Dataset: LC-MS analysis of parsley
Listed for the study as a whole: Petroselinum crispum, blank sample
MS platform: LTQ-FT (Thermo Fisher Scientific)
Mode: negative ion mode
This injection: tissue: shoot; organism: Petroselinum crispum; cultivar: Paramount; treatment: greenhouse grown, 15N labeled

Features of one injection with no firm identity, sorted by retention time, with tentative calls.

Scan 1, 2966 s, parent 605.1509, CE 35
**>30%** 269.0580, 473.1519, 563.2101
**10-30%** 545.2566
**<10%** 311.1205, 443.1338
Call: Ion formula C28H29O15-; adduct and structure open. A better scan would help confirm this. Some main peaks are unassigned, so the spectrum may be mixed.

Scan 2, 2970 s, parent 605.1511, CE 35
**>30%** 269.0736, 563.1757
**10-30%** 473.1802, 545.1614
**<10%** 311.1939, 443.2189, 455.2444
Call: Ion formula C28H29O15-; adduct and structure open. A better scan would help confirm this. Some main peaks are unassigned, so the spectrum may be mixed.

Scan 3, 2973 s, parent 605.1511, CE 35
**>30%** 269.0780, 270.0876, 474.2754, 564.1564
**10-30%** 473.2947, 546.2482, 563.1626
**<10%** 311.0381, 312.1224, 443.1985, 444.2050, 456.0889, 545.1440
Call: Ion formula C28H29O15-; adduct and structure open. A better scan would help confirm this. Some main peaks are unassigned, so the spectrum may be mixed.

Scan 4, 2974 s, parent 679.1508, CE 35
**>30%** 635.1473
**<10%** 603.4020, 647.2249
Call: Best ion formula, uncertain: C30H31O18-. A better scan would help confirm this. Some main peaks are unassigned, so the spectrum may be mixed.

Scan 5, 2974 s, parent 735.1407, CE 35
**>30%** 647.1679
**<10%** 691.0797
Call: Formula candidates: C25H36O23P- 0.24. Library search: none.

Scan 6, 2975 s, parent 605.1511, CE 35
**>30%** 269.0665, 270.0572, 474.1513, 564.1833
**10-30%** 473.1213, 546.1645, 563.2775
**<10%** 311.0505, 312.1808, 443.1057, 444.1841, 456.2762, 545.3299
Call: Ion formula C28H29O15-; adduct and structure open. A better scan would help confirm this.

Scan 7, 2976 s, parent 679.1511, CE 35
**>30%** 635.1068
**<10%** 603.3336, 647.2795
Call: Best ion formula, uncertain: C30H31O18-. A better scan would help confirm this. Some main peaks are unassigned, so the spectrum may be mixed.

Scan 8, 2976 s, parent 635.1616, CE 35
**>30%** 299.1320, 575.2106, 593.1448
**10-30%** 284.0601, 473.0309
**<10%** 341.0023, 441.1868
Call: Best ion formula, uncertain: C29H31O16-. A better scan would help confirm this. Some main peaks are unassigned, so the spectrum may be mixed.

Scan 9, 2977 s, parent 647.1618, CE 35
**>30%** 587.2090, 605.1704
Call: Ion formula C30H31O16-; adduct and structure open. A better scan would help confirm this. Some main peaks are unassigned, so the spectrum may be mixed.

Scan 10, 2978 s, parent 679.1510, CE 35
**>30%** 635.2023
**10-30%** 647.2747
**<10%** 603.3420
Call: Best ion formula, uncertain: C30H31O18-. A better scan would help confirm this. Some main peaks are unassigned, so the spectrum may be mixed.

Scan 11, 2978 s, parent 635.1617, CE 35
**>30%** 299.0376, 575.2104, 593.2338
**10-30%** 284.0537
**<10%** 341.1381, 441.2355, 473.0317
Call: Best ion formula, uncertain: C29H31O16-. A better scan would help confirm this.

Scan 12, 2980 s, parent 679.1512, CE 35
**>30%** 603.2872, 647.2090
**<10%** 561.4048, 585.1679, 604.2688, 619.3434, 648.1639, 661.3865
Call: Best ion formula, uncertain: C30H31O18-. A better scan would help confirm this. Some main peaks are unassigned, so the spectrum may be mixed.

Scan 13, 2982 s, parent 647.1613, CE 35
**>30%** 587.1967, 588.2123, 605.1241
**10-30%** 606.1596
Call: Ion formula C30H31O16-; adduct and structure open. A better scan would help confirm this. Some main peaks are unassigned, so the spectrum may be mixed.

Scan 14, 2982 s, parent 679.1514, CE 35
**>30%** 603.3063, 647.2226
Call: Best ion formula, uncertain: C30H31O18-. A better scan would help confirm this. Some main peaks are unassigned, so the spectrum may be mixed.

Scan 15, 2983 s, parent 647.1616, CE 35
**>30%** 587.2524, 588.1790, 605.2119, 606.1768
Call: Ion formula C30H31O16-; adduct and structure open. A better scan would help confirm this. Some main peaks are unassigned, so the spectrum may be mixed.
